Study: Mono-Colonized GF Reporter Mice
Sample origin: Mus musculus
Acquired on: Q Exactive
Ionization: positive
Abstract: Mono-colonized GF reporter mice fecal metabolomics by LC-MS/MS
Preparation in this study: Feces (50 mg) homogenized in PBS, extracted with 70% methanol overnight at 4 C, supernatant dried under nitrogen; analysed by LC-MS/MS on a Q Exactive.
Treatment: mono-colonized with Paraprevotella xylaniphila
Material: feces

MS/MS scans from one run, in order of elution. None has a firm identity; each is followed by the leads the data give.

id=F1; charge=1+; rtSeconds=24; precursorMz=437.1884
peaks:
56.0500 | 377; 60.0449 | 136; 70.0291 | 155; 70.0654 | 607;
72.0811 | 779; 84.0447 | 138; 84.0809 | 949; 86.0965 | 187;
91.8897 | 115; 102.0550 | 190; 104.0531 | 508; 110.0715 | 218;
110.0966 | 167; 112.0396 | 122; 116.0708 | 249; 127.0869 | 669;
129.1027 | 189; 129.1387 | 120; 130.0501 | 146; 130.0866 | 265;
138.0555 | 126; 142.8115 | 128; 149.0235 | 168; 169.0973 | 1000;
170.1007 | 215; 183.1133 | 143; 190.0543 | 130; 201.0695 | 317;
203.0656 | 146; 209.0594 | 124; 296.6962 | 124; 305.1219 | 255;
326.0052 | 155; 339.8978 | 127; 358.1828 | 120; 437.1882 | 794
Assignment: Small ions: 138.0555 C7H8NO2+, 130.0866 C6H12NO2+, 130.0501 C5H8NO3+, 129.1387 C7H17N2+, 129.1027 C6H13N2O+, 116.0708 C5H10NO2+, 112.0396 C5H6NO2+, 110.0966 C7H12N+, 102.0550 C4H8NO2+, 86.0965 C5H12N+, 84.0809 C5H10N+, 84.0447 C4H6NO+, 72.0811 C4H10N+, 70.0654 C4H8N+, 70.0291 C3H4NO+, 60.0449 C2H6NO+, 56.0500 C3H6N+. Formula candidates: C16H29N4O10+, score 0.35. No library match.

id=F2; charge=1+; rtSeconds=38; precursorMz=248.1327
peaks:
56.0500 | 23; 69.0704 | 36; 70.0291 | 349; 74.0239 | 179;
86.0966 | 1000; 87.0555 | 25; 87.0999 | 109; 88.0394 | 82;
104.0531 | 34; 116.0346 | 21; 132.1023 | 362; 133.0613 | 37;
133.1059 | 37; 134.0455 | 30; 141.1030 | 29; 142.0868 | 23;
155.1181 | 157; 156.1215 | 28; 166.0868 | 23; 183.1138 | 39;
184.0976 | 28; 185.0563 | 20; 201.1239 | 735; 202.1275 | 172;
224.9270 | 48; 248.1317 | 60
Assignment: C10H19N2O5+; most likely C10H18N2O5 as [M+H]+. No structure assigned. The selected precursor is its M+1 isotope peak.

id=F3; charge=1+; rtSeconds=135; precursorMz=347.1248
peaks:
70.0291 | 61 (C3H4NO+); 70.0655 | 127 (C4H8N+); 72.0811 | 325 (C4H10N+); 84.0810 | 279 (C5H10N+);
86.0966 | 845 (C5H12N+); 87.1001 | 66; 91.8889 | 129; 107.0490 | 113 (C7H7O+);
110.0714 | 99; 116.0709 | 216 (C5H10NO2+); 118.0867 | 71 (C5H12NO2+); 130.0865 | 93 (C6H12NO2+);
138.0530 | 116; 141.1030 | 80 (C7H13N2O+); 153.0665 | 69 (C7H9N2O2+); 155.1185 | 78;
156.1024 | 66 (C8H14NO2+); 167.0703 | 68 (C9H11O3+); 170.9830 | 64; 176.9799 | 62;
187.1081 | 388; 201.1239 | 1000; 202.1273 | 187; 203.1221 | 76;
211.0870 | 84 (C13H11N2O+); 215.1033 | 77 (C9H15N2O4+); 229.1185 | 115; 239.0821 | 73 (C14H11N2O2+);
251.1001 | 152; 293.0916 | 110 (C17H13N2O3+ (3 H2O lost)); 301.1187 | 138 (C16H17N2O4+ (CH2O2 lost)); 311.1028 | 270 (C17H15N2O4+ (2 H2O lost));
329.1135 | 470 (C17H17N2O5+ (H2O lost)); 330.1177 | 80; 330.1815 | 108; 347.1246 | 483 (precursor)
Assignment: Ion formula probably C17H19N2O6+. This spectrum alone may not be enough to confirm it.

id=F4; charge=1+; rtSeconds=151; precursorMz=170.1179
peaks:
55.0548 | 137 (C4H7+); 67.0547 | 79 (C5H7+); 69.0339 | 32; 69.0703 | 40 (C5H9+);
71.0495 | 30; 72.0448 | 83 (C3H6NO+ (C6H10O lost)); 72.0811 | 115 (C4H10N+ (C5H6O2 lost)); 79.0545 | 87 (C6H7+ (C3H9NO2 lost));
81.0701 | 48 (C6H9+ (C3H7NO2 lost)); 83.0857 | 153 (C6H11+ (C3H5NO2 lost)); 86.0602 | 37; 86.0966 | 74 (C5H12N+ (C4H4O2 lost));
88.9528 | 76; 89.0711 | 104; 93.0700 | 66 (C7H9+ (C2H7NO2 lost)); 97.0650 | 32;
97.1014 | 199 (C7H13+ (C2H3NO2 lost)); 100.1122 | 1000 (C6H14N+ (C3H2O2 lost)); 107.0857 | 207 (C8H11+ (CH5NO2 lost)); 109.0651 | 34;
109.1014 | 52 (C8H13+ (CH3NO2 lost)); 110.0603 | 35; 111.0442 | 41 (C6H7O2+ (C3H9N lost)); 111.0807 | 79 (C7H11O+ (C2H5NO lost));
113.1075 | 109; 124.1124 | 110 (C8H14N+ (CH2O2 lost)); 125.0965 | 196 (C8H13O+ (CH3NO lost)); 125.1077 | 68;
128.0710 | 38; 130.9668 | 116; 135.0808 | 93 (C9H11O+ (H2O + NH3 lost)); 142.1231 | 62 (C8H16NO+ (CO lost));
142.1468 | 558; 148.9773 | 126; 153.0913 | 54 (C9H13O2+ (NH3 lost)); 170.1180 | 147 (precursor)
Assignment: C9H16NO2+; most likely C9H15NO2 as [M+H]+. No structure assigned.

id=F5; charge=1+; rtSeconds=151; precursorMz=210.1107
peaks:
53.0236 | 46; 57.0340 | 69 (C3H5O+); 59.0497 | 56 (C3H7O+); 64.0902 | 58;
64.8837 | 53; 69.0705 | 58 (C5H9+); 70.0655 | 59 (C4H8N+); 71.0496 | 68 (C4H7O+);
77.9332 | 53; 80.9480 | 70; 81.0704 | 116 (C6H9+); 86.9558 | 53;
87.0444 | 100 (C4H7O2+); 89.0600 | 123 (C4H9O2+); 95.0859 | 59 (C7H11+); 97.0650 | 80 (C6H9O+);
105.0336 | 65 (C7H5O+); 105.0704 | 59 (C8H9+); 107.0857 | 98 (C8H11+); 123.0807 | 66 (C8H11O+ (CH6NNaO2 lost));
135.1170 | 66; 149.0601 | 102; 149.0972 | 56; 151.1125 | 62;
152.0713 | 63; 164.1076 | 82; 168.0770 | 129; 175.0972 | 90;
175.1494 | 55; 183.1500 | 108; 192.1028 | 138; 192.8856 | 62;
210.1109 | 1000 (precursor)
Assignment: Ion formula probably C9H17NNaO3+. Another ion of the same compound would help confirm this.

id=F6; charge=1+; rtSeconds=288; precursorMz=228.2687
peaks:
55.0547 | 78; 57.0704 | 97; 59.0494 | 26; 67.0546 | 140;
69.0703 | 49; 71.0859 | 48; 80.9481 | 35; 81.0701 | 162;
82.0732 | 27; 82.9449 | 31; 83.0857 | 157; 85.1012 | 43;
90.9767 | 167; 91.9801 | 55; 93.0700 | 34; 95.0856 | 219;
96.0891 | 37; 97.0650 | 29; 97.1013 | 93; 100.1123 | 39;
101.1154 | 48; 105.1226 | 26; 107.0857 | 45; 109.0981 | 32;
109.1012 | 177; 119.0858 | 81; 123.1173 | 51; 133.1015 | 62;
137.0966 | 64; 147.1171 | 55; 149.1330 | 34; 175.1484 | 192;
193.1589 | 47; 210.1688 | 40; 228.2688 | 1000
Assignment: Ion formula probably C15H34N+.

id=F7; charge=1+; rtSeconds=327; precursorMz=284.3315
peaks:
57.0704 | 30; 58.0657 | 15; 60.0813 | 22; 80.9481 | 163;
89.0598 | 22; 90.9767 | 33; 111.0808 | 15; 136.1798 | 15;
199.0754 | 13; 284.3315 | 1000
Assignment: Ion formula probably C19H42N+.
